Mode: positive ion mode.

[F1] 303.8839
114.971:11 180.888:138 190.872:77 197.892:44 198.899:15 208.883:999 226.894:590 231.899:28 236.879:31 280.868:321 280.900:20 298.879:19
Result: Likely inorganic or metal-containing ion. RT 0.3 min.

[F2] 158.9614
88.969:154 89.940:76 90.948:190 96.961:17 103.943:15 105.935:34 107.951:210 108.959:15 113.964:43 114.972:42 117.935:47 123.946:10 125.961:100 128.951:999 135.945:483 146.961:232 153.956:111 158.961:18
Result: Likely inorganic or metal-containing ion. RT 0.3 min.

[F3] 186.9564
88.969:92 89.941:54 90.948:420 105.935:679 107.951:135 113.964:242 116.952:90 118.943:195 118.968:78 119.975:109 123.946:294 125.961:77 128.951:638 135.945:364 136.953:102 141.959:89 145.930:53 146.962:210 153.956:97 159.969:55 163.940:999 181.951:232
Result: Likely inorganic or metal-containing ion. RT 0.3 min.

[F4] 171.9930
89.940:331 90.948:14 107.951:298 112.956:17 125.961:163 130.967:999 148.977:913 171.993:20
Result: Likely inorganic or metal-containing ion. RT 0.3 min.

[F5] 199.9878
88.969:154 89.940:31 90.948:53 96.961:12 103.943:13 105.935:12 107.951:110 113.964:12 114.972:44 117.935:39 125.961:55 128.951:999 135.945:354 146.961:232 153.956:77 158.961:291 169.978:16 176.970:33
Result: Likely inorganic or metal-containing ion. RT 0.4 min.

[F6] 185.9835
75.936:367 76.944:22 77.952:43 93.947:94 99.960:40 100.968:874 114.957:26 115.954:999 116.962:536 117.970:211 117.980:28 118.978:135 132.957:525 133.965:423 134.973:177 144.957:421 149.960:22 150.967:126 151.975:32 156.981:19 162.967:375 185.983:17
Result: Likely inorganic or metal-containing ion. RT 0.5 min.

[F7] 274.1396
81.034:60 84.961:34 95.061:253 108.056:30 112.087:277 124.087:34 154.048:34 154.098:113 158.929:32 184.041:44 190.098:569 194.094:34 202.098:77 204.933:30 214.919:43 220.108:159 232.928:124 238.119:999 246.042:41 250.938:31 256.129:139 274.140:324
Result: Ion C11H20N3O5+, likely [M+H]+ of C11H19N3O5; structure open. RT 0.5 min.
Annotated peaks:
- 81.034: C5H5O+
- 95.061: C5H7N2+
- 112.087: C5H10N3+
- 154.098: C7H12N3O+
- 190.098: C10H12N3O+
- 202.098: C11H12N3O+
- 220.108: C11H14N3O2+
- 274.140: C11H20N3O5+ (precursor)
Chance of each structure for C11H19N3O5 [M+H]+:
- O=CC(NCCc1c[nH]cn1)C(O)C(O)C(O)CO (in silico), p=0.08
- O=C(CNCCc1cnc[nH]1)C(O)C(O)C(O)CO (in silico), p=0.05
- none of these, p=0.87

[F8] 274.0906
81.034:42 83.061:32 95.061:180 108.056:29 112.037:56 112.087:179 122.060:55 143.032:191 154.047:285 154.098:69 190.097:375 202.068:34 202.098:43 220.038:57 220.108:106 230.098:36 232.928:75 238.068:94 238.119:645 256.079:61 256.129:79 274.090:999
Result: Ion formula probably C9H17NNaO7+. This scan alone may not settle the call. RT 0.6 min.

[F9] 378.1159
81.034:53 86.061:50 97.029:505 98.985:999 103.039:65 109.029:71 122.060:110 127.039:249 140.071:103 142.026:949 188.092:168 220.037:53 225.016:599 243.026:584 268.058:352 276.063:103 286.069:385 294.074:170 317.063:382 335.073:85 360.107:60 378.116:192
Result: [M+H]+ of C11H24NO11P; a weak lead is venerose, NCCOP(=O)(O)OC1C(CO)OC(OCC(O)CO)C(O)C1O or something close to it. RT 0.6 min.
Annotated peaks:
- 81.034: C5H5O+
- 86.061: C4H8NO+
- 97.029: C5H5O2+
- 98.985: H4O4P+
- 103.039: C4H7O3+
- 109.029: C6H5O2+
- 122.060: C7H8NO+
- 127.039: C6H7O3+
- 140.071: C7H10NO2+
- 142.026: C2H9NO4P+
- 188.092: C8H14NO4+
- 243.026: C6H12O8P+
- 360.107: C11H23NO10P+
- 378.116: C11H25NO11P+ (precursor)
Chance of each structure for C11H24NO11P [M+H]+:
- venerose, NCCOP(=O)(O)OC1C(CO)OC(OCC(O)CO)C(O)C1O, p=0.56
- NCCOP(=O)(O)OCC1OC(OCC(O)CO)C(O)C(O)C1O (in silico), p=0.03
- none of these, p=0.41

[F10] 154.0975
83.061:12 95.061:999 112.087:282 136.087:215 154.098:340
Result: [M+H]+ of C7H11N3O, probably N-Acetylhistamine, CC(=O)NCCc1c[nH]cn1. RT 0.6 min.
Annotated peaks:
- 95.061: C5H7N2+ from *CCc1c[nH]cn1
- 112.087: C5H10N3+
- 136.087: C7H10N3+
- 154.098: C7H12N3O+ (precursor)
Chance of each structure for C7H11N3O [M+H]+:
- N-Acetylhistamine, CC(=O)NCCc1c[nH]cn1, p=0.88
- none of these, p=0.12

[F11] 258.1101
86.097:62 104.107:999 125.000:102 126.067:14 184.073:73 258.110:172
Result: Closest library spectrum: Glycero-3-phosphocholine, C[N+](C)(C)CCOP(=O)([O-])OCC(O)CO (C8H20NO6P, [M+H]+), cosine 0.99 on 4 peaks; too weak to name it. Ranked ion formulas (unconfirmed): C8H21NO6P+ (score 0.46, explains 80%); C10H21KNO4+ (score 0.11, explains 80%). Low-mass fragments fit 104.107 C5H14NO+, 86.097 C5H12N+. Often a marker: 104.107 (choline); isomers are possible. RT 0.6 min.

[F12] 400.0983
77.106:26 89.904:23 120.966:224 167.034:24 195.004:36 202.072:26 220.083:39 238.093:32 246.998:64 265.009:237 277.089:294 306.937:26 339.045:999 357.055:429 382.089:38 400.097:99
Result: Composition C11H24NNaO11P+; not identified further. This ion alone may not settle the call. RT 0.6 min.

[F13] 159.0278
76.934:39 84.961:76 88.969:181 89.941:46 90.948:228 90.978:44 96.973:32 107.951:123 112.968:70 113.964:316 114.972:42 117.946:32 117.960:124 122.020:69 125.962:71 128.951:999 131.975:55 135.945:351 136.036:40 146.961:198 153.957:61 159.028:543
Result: Likely inorganic or metal-containing ion. RT 0.7 min.

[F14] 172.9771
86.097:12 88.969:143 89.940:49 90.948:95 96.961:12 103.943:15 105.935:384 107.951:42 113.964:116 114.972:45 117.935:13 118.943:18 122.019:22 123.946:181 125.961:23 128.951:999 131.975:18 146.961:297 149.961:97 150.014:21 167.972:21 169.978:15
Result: Likely inorganic or metal-containing ion. RT 0.8 min.

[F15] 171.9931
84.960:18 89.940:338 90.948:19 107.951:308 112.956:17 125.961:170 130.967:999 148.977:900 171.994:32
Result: Likely inorganic or metal-containing ion. RT 1.0 min.

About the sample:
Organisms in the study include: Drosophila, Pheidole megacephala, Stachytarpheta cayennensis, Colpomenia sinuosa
Mass spectrometer: Q Exactive
Run details: latitude and longitude as deposited: 21.62 N, 158.02 W; method: C18 reverse phase, positive mode, Q Exactive; extract: methanol-water (4:1); material: insect
Dataset: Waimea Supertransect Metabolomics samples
